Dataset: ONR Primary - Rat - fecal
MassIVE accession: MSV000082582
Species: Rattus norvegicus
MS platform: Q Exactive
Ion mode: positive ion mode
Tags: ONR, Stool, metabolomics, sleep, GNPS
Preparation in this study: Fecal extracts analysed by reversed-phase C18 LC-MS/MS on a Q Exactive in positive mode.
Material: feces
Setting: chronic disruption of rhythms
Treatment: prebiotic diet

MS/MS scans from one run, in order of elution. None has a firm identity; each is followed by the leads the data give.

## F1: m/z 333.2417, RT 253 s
81.0700	12	C6H9+
93.0700	11	C7H9+
95.0855	12	C7H11+
107.0854	14	C8H11+
119.0854	10	C9H11+
121.1009	12	C9H13+
133.1011	10	C10H13+
145.1015	9	C11H13+
147.1170	10	C11H15+
149.1329	12	C11H17+
159.1166	11	C12H15+
161.1321	12	C12H17+
269.1905	17	C19H25O+ loss of C2H8O2
279.2111	10	C21H27+ loss of 3 H2O
287.2000	12	C19H27O2+ loss of C2H6O
297.2210	10	C21H29O+ loss of 2 H2O
315.1949	16
333.2428	100	precursor
Which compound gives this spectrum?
Likely formula C21H32O3 ([M+H]+, ion C21H33O3+). Class: Steroids and steroid derivatives. Confidence 0.88.
Chance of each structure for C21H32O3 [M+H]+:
  CC12CCC3C(CCC4CC(O)CCC43C)C1CC=C2C(=O)CO (in silico) (0.10)
  Alfaxalone, CC(=O)C1CCC2C3CCC4CC(O)CCC4(C)C3C(=O)CC12C (0.07)
  CC(=O)C1=CC(O)C2C3CCC4CC(O)CCC4(C)C3CCC12C (0.06)
  CC(=O)C1CC2C3CCC4CC(O)CCC4(C)C3CCC2(C)C1=O (0.04)
  CC(=O)C12OC1CC1C3CCC4CC(O)CCC4(C)C3CCC12C (0.03)
  not listed (0.70)

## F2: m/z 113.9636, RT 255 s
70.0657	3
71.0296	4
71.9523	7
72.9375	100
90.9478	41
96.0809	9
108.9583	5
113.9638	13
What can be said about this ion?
Reads as iron adduct ion (FeC2H4NO+). Confidence 0.97.

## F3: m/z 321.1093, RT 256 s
81.0700	3	C6H9+
93.0702	3	C7H9+
107.0860	5	C8H11+
109.1015	10	C8H13+
121.1014	7	C9H13+
145.1013	2	C11H13+
147.1171	4	C11H15+
149.0959	8	C10H13O+
151.1120	3	C10H15O+
163.1114	3	C11H15O+
177.1273	3
183.1165	3	C14H15+
195.1165	3	C15H15+
199.1495	3
239.1780	3
257.1898	9
275.2004	9
321.1098	100	precursor
Best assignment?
Best ion formula, uncertain: C18H18NaO4+. Confidence 0.66.
Chance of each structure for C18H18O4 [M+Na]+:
  metochalcone, COc1ccc(C=CC(=O)c2ccc(OC)cc2OC)cc1 (0.46)
  not listed (0.54)

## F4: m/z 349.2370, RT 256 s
81.0701	28	C6H9+
95.0853	27	C7H11+
105.0700	32	C8H9+
107.0855	32	C8H11+
121.1012	24	C9H13+
131.0856	27	C10H11+
145.1014	26	C11H13+
147.1169	56	C11H15+
159.1166	27	C12H15+
171.1164	33	C13H15+
173.1330	28	C13H17+
253.1948	28	C19H25+ loss of C2H8O4
257.1902	38	C18H25O+ loss of C3H8O3
285.1853	29	C19H25O2+ loss of C2H8O2
295.2052	39	C21H27O+ loss of 3 H2O
313.2155	54	C21H29O2+ loss of 2 H2O
331.2270	62	C21H31O3+ loss of H2O
349.2388	100	precursor
Best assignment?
[M+H]+ of C21H32O4; a weak lead is Alfadolone, CC12CC(=O)C3C(CCC4CC(O)CCC43C)C1CCC2C(=O)CO or something close to it. Confidence 0.67.
Chance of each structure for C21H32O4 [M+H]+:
  Alfadolone, CC12CC(=O)C3C(CCC4CC(O)CCC43C)C1CCC2C(=O)CO (0.46)
  CC(=O)C1(O)CCC2C3CCC4CC(O)CCC4(C)C3C(=O)CC21C (0.20)
  CC(=O)C1CCC2C3CCC4CC(O)C(O)CC4(C)C3C(=O)CC12C (0.07)
  not listed (0.27)

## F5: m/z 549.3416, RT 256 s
227.1540	3
285.1596	3
299.1750	40	C18H23N2O2+
300.1828	100	C18H24N2O2+•
301.1866	11
424.2597	7	C25H34N3O3+
425.2668	10	C25H35N3O3+•
549.3417	23	precursor
Best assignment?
Best ion formula, uncertain: C32H45N4O4+. Class: Tetrapyrroles and derivatives. This scan alone may not settle the call. Confidence 0.87.

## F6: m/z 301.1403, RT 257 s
105.0699	2	C8H9+
107.0492	2	C7H7O+
107.0855	2	C8H11+
109.1013	3	C8H13+
121.1011	2	C9H13+
123.1169	2	C9H15+
131.0858	2	C10H11+
133.0649	2	C9H9O+
133.1012	3	C10H13+
145.1013	2	C11H13+
147.1169	5	C11H15+
159.1167	2	C12H15+
173.1326	3	C13H17+
193.1220	2	C12H17O2+
199.1479	3	C15H19+
255.2108	14
283.1308	2	C16H20NaO3+ loss of H2O
301.1407	100	precursor
Annotation?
Likely formula C16H22O4 ([M+Na]+, ion C16H22NaO4+). Confidence 0.82.

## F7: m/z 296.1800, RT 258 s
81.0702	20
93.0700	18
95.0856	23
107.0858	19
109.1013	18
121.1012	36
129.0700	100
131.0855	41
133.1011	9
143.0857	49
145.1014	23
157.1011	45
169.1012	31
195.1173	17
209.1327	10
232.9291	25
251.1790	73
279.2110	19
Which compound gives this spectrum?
Fragments with one fitting formula: 145.1014 C11H13+, 133.1011 C10H13+, 131.0855 C10H11+, 121.1012 C9H13+, 109.1013 C8H13+, 107.0858 C8H11+, 95.0856 C7H11+, 93.0700 C7H9+, 81.0702 C6H9+.

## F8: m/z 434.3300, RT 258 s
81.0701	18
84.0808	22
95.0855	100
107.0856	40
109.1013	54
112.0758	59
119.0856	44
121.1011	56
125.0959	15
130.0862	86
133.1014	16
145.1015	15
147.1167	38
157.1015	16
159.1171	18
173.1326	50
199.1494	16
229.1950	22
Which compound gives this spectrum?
Tentative formulas, best first: C23H48NO4S+ (90% of fragment height). Fragments with one fitting formula: 173.1326 C13H17+, 159.1171 C12H15+, 157.1015 C12H13+, 147.1167 C11H15+, 145.1015 C11H13+, 133.1014 C10H13+, 130.0862 C6H12NO2+, 121.1011 C9H13+, 119.0856 C9H11+, 112.0758 C6H10NO+, 109.1013 C8H13+, 107.0856 C8H11+, 95.0855 C7H11+, 84.0808 C5H10N+, 81.0701 C6H9+.

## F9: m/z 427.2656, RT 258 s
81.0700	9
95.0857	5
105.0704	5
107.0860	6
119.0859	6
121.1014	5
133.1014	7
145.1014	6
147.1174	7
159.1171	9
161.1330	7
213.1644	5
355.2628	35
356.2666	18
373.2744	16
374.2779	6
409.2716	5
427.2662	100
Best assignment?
Fragments with one fitting formula: 161.1330 C12H17+, 159.1171 C12H15+, 147.1174 C11H15+, 145.1014 C11H13+, 133.1014 C10H13+, 121.1014 C9H13+, 119.0859 C9H11+, 107.0860 C8H11+, 105.0704 C8H9+, 95.0857 C7H11+, 81.0700 C6H9+.

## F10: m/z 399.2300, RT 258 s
95.0854	3
107.0491	31	C7H7O+
107.0855	6	C8H11+
108.0807	16	C7H10N+
109.1012	6	C8H13+
119.0855	6	C9H11+
121.1009	3
125.0963	8	C8H13O+
145.1013	3
147.1163	3
150.0918	12	C9H12NO+
159.1169	7	C12H15+
168.1020	100	C9H14NO2+
213.1649	5	C16H21+
274.1439	9	C16H20NO3+
275.1762	14	C16H23N2O2+
293.1859	33	C16H25N2O3+
381.3152	6
Identity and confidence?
Likely formula C23H30N2O4 ([M+H]+, ion C23H31N2O4+). Confidence 0.81.

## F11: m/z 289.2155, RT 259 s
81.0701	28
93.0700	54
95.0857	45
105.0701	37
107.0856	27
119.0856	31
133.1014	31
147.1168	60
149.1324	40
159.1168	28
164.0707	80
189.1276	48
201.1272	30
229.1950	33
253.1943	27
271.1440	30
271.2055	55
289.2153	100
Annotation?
Precursor loses H2O to 271.2055, 2 H2O to 253.1943, C2H4O2 to 229.1950. Fragments with one fitting formula: 159.1168 C12H15+, 149.1324 C11H17+, 147.1168 C11H15+, 133.1014 C10H13+, 119.0856 C9H11+, 107.0856 C8H11+, 105.0701 C8H9+, 95.0857 C7H11+, 93.0700 C7H9+, 81.0701 C6H9+.

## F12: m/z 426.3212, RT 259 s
81.0700	13	C6H9+
95.0857	8	C7H11+
105.0698	8	C8H9+
107.0855	8	C8H11+
119.0855	7	C9H11+
133.1011	7	C10H13+
145.1010	9	C11H13+
147.1167	10	C11H15+
159.1169	22	C12H15+
161.1328	14	C12H17+
185.1325	7	C14H17+
213.1635	9	C16H21+
301.2153	7
313.2169	7	C21H29O2+
337.2541	9	C24H33O+ loss of H11NO4
355.2633	100	C24H35O2+ loss of H9NO3
356.2661	14
373.2744	47	C24H37O3+ loss of 2 H2O + NH3
What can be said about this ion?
[M+NH4]+ of C24H40O5, probably Muricholic acid, CC(CCC(=O)O)C1CCC2C3C(O)C(O)C4CC(O)CCC4(C)C3CCC12C. Class: Steroids and steroid derivatives. Confidence 0.72.
Chance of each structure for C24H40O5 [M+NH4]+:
  Muricholic acid, CC(CCC(=O)O)C1CCC2C3C(O)C(O)C4CC(O)CCC4(C)C3CCC12C (0.72)
  CC(CCC(=O)O)C1CCC2C3C(O)CC4CC(O)CCC4(C)C3C(O)CC12C (0.05)
  not listed (0.23)

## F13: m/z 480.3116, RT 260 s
75.0267	13	C3H7S+
81.0704	25	C6H9+
98.0605	12	C5H8NO+
107.0861	11	C8H11+
108.0478	100	C3H10NOS+
109.1017	9	C8H13+
145.1015	13	C11H13+
147.1173	9	C11H15+
148.0759	12	C9H10NO+
209.1331	10	C16H17+
213.1643	9	C16H21+
319.2433	24	C24H31+
337.2520	51	C24H33O+
380.2957	37	C26H38NO+
398.3058	10	C26H40NO2+ loss of CH6O2S
416.3171	15	C26H42NO3+ loss of CH4OS
435.8457	11
444.2939	14	C27H42NO2S+ loss of 2 H2O
What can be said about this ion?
Best ion formula, uncertain: C27H46NO4S+. Class: Steroids and steroid derivatives. Confidence 0.69.
Chance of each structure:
  CC(CCC(=O)NCCS(C)=O)C1CCC2C3C=CC4CC(O)CCC4(C)C3CC(O)C12C as [M+H]+ (in silico) (0.11)
  CC(CCC(=O)NCCS(C)=O)C1CCC2C3C(O)CC4CC(O)CCC4(C)C3CC(O)C12C as [M+H-H2O]+ (0.05)
  CC(CCC(=O)NCCS(C)=O)C1CCC2C3C(O)CC4CC(=O)CCC4(C)C3CCC12C as [M+H]+ (in silico) (0.04)
  not listed (0.80)

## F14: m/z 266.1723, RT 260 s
67.0543	7	C5H7+
81.0703	8	C6H9+
91.0544	7	C7H7+
93.0698	6	C7H9+
95.0859	11	C7H11+
121.1016	8	C9H13+
158.8916	6
159.1240	6
213.8431	6
266.1724	100	precursor
Which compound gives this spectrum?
Best ion formula, uncertain: C13H25NNaO3+. This ion alone may not settle the call. Confidence 0.82.

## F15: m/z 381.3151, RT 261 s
81.0701	27	C6H9+
95.0856	10	C7H11+
105.0699	19	C8H9+
107.0857	22	C8H11+
109.1012	21	C8H13+
121.1012	19	C9H13+
123.1169	9	C9H15+
133.1013	10	C10H13+
145.0064	36
145.1011	28	C11H13+
147.1170	16	C11H15+
157.1018	9	C12H13+
159.1172	20	C12H15+
161.1324	10	C12H17+
227.1801	17	C17H23+
253.1945	9	C19H25+
255.2094	10
381.3165	100	precursor
What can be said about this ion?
The ion is C27H41O+. Class: Steroids and steroid derivatives. Confidence 1.00.
Chance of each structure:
  Secalciferol, C=C1CCC(O)CC1=CC=C1CCCC2(C)C1CCC2C(C)CCC(O)C(C)(C)O as [M+H-2H2O]+ (0.11)
  CC(CCC(O)C(C)(C)O)C1CCC2C3=CC=C4CC(O)CCC4(C)C3CCC21C as [M+H-2H2O]+ (0.08)
  24-keto-25dehydrocholesterol, C=C(C)C(=O)CCC(C)C1CCC2C3CC=C4CC(O)CCC4(C)C3CCC12C as [M+H-H2O]+ (0.07)
  C=C(C)CC=CC(C)C1CCC2C3=CC=C4CC(O)CCC4(C)C3CCC21C as [M+H]+ (0.06)
  not listed (0.68)
